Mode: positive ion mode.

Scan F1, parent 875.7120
- High, 25-100%: 875.7127 [C55H96NaO6+ (precursor)]
- Mid, 5-25%: 619.4736 / 597.4897 [C39H65O4+] / 595.4708 / 573.4911 / 95.0858 [C7H11+] / 81.0703 [C6H9+] / 67.0544 [C5H7+]
- Low, 0-5%: 71.0858 [C5H11+] / 551.5054 [C35H67O4+] / 109.1016 [C8H13+] / 93.0704 [C7H9+] / 313.2770 / 69.0702 [C5H9+]
Annotation: Ion formula C55H96NaO6+; adduct and structure open. (p = 0.94). Eluted at 17.4 min. Energy setting: 32.

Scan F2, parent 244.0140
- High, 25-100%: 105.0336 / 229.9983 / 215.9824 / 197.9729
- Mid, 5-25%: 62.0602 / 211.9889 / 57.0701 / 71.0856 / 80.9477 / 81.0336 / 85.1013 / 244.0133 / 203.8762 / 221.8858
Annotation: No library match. No formula scored well. Precursor loses C2H4 to 215.9824, C2H6O to 197.9729. Low-mass fragments fit 62.0602 C2H8NO+. The spectrum may be mixed. Eluted at 17.4 min. Energy setting: 32.

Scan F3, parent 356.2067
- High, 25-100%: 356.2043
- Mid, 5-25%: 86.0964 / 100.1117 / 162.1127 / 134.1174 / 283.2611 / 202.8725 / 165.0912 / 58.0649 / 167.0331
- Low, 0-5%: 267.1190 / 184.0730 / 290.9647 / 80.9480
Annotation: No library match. Formula candidates: C18H30NO6+ 0.65. If C18H30NO6+: fragments: 167.0331 C8H7O4+, 165.0912 C10H13O2+, 162.1127 C7H16NO3+. Eluted at 17.5 min. Energy setting: 32.

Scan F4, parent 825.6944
- High, 25-100%: 825.6959 [C51H94NaO6+ (precursor)]
- Mid, 5-25%: 569.4512 / 95.0858 [C7H11+] / 523.4727 [C33H63O4+] / 545.4545 [C33H62NaO4+] / 547.4756 / 81.0699 [C6H9+] / 597.4824 / 575.5033
- Low, 0-5%: 109.1016 [C8H13+] / 71.0857 [C5H11+] / 67.0542 [C5H7+] / 85.1015 [C6H13+] / 123.1171 [C9H15+]
Annotation: Tentative composition C51H94NaO6+. Class: Glycerolipids. (p = 0.83). Eluted at 17.5 min. Energy setting: 32.

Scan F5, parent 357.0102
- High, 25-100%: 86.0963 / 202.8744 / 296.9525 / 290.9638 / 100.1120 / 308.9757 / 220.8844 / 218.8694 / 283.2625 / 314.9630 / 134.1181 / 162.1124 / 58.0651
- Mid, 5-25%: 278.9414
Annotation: Likely inorganic or metal-containing ion. (p = 0.80) The spectrum may be mixed. Eluted at 17.4 min. Energy setting: 32.

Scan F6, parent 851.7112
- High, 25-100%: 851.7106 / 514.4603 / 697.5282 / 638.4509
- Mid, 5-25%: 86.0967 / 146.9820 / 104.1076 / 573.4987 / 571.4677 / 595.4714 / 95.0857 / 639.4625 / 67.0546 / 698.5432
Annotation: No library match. No formula scored well. Low-mass fragments fit 104.1076 C5H14NO+, 95.0857 C7H11+, 86.0967 C5H12N+, 67.0546 C5H7+. Eluted at 17.4 min. Energy setting: 32.

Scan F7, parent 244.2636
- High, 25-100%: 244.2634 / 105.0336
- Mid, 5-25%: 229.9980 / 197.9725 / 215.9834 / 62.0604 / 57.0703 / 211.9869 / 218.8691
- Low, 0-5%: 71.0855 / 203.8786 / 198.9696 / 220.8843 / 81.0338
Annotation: Ion C15H34NO+, likely [M+H]+ of C15H33NO; structure open. The spectrum may be mixed. Eluted at 17.4 min. Energy setting: 32.

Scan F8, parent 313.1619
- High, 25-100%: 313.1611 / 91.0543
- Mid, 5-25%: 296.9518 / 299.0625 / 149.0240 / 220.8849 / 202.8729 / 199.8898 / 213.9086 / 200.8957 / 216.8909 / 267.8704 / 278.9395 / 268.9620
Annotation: Tentative composition C14H26NaO6+. This spectrum alone may not be enough to confirm it. The spectrum may be mixed. Eluted at 17.4 min. Energy setting: 32.

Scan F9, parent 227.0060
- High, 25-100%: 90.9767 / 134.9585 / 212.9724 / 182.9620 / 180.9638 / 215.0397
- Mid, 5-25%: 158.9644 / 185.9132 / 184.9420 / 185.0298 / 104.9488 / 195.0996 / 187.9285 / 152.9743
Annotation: Likely inorganic or metal-containing ion. (p = 0.80) The spectrum may be mixed. Eluted at 17.4 min. Energy setting: 32.

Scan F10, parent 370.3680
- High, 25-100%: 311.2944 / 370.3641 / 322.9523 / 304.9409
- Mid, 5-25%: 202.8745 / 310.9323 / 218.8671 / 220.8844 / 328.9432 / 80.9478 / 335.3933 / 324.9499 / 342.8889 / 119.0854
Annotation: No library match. No formula scored well. Precursor loses C3H9N to 311.2944. Low-mass fragments fit 119.0854 C9H11+. The spectrum may be mixed. Eluted at 17.5 min. Energy setting: 32.

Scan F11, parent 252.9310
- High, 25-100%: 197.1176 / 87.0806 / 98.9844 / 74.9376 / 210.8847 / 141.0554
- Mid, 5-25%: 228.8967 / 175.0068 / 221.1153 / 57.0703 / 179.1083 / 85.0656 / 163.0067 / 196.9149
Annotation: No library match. No formula scored well. Precursor loses C3H6 to 210.8847. The spectrum may be mixed. Eluted at 17.4 min. Energy setting: 32.

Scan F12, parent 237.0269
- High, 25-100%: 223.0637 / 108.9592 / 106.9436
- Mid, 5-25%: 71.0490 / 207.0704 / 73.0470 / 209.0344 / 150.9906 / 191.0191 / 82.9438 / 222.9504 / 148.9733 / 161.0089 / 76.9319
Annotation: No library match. No formula scored well. Low-mass fragments fit 71.0490 C4H7O+. The spectrum may be mixed. Eluted at 17.5 min. Energy setting: 32.

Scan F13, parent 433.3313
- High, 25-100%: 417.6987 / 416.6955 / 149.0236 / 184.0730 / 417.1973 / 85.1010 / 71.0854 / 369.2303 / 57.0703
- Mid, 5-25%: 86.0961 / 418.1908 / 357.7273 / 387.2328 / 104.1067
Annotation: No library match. No formula scored well. Low-mass fragments fit 104.1067 C5H14NO+, 86.0961 C5H12N+, 85.1010 C6H13+, 71.0854 C5H11+, 57.0703 C4H9+. Often a marker: 104.1067 (choline); isomers are possible. Eluted at 17.4 min. Energy setting: 32.

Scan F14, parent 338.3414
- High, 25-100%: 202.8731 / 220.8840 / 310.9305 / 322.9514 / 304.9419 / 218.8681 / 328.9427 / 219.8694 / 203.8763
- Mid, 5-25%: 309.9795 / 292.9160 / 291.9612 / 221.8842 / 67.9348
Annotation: Tentative composition C22H44NO+. Some main peaks are unassigned, so the spectrum may be mixed. The spectrum may be mixed. Eluted at 17.4 min. Energy setting: 32.

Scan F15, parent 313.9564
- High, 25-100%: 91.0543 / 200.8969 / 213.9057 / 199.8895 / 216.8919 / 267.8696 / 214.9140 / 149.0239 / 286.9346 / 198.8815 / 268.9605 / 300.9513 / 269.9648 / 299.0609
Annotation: Likely inorganic or metal-containing ion. (p = 0.80). Eluted at 17.5 min. Energy setting: 32.

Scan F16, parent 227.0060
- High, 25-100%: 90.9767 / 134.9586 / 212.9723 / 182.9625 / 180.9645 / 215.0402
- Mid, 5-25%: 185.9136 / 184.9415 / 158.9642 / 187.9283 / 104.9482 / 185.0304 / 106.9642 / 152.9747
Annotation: Likely inorganic or metal-containing ion. (p = 0.80) The spectrum may be mixed. Eluted at 17.5 min. Energy setting: 32.

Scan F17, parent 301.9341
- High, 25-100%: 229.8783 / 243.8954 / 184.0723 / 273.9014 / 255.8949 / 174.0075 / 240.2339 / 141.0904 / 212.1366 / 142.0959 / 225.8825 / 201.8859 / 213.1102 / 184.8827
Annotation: Likely inorganic or metal-containing ion. (p = 0.80) The spectrum may be mixed. Eluted at 17.4 min. Energy setting: 32.

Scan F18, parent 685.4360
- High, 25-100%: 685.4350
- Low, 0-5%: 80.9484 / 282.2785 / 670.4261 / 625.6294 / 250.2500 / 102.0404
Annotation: Ion formula C42H63NaO4P+; adduct and structure open. This ion alone may not settle the call. Eluted at 17.4 min. Energy setting: 32.

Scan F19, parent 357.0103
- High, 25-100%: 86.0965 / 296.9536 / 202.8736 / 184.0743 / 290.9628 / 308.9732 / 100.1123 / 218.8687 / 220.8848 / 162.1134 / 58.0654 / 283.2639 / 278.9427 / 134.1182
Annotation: Likely inorganic or metal-containing ion. A better scan would help confirm this. (p = 0.78) The spectrum may be mixed. Eluted at 17.5 min. Energy setting: 32.

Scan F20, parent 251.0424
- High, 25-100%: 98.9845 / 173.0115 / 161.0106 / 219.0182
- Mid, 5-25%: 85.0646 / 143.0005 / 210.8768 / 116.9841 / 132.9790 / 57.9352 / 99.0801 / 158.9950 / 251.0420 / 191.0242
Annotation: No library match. No formula scored well. Low-mass fragments fit 85.0646 C5H9O+. The spectrum may be mixed. Eluted at 17.5 min. Energy setting: 32.

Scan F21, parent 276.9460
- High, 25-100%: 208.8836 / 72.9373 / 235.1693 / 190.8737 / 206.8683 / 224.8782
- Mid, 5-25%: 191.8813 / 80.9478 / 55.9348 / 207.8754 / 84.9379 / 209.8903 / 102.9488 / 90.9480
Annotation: Likely inorganic or metal-containing ion. (p = 0.80). Eluted at 17.4 min. Energy setting: 32.

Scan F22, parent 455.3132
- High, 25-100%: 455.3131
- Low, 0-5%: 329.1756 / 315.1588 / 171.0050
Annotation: Tentative composition C27H44NaO4+. A better scan would help confirm this. Eluted at 17.4 min. Energy setting: 32.

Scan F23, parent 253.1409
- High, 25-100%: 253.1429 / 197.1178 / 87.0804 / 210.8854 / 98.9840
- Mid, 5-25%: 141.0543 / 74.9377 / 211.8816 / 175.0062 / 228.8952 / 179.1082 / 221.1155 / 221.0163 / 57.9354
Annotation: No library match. No formula scored well. Low-mass fragments fit 87.0804 C5H11O+. The spectrum may be mixed. Eluted at 17.5 min. Energy setting: 32.

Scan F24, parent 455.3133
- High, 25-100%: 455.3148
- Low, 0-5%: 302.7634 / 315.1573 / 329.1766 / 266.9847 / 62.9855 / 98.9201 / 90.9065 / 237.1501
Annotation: Tentative composition C27H44NaO4+. A better scan would help confirm this. Eluted at 17.5 min. Energy setting: 32.

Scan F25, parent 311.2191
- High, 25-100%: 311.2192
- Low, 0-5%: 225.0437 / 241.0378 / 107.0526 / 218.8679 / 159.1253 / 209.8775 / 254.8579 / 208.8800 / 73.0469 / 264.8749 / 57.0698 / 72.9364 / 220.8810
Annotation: Likely magnesium adduct ion: MgC18H32ONa+. (p = 0.97). Eluted at 17.5 min. Energy setting: 32.

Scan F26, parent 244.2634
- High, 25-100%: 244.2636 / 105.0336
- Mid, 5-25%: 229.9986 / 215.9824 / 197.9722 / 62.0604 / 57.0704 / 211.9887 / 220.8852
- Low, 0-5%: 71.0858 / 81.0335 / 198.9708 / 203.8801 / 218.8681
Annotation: Ion C15H34NO+, likely [M+H]+ of C15H33NO; structure open. The spectrum may be mixed. Eluted at 17.5 min. Energy setting: 32.

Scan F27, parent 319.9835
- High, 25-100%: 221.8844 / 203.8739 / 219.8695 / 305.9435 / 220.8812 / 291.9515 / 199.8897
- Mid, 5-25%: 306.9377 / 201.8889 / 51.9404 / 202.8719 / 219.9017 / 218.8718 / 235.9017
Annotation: Likely inorganic or metal-containing ion. (p = 0.80). Eluted at 17.5 min. Energy setting: 32.

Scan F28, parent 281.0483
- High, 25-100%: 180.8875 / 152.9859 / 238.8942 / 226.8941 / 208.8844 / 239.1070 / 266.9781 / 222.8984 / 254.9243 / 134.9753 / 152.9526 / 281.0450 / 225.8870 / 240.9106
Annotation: Likely inorganic or metal-containing ion. (p = 0.80). Eluted at 17.5 min. Energy setting: 32.

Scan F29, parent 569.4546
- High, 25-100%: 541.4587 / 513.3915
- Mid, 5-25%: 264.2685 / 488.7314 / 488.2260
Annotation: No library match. Formula candidates: C32H61N2O6+ 0.10. Precursor loses CO to 541.4587, C4H8 to 513.3915. Eluted at 17.5 min. Energy setting: 32.

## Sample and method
Organism: Homo sapiens
Acquired on: Thermo Q Exactive HF-X Orbitrap
Material: seminal plasma
Clinical group: low semen quality
Birth outcome: Not-live birth
Sample: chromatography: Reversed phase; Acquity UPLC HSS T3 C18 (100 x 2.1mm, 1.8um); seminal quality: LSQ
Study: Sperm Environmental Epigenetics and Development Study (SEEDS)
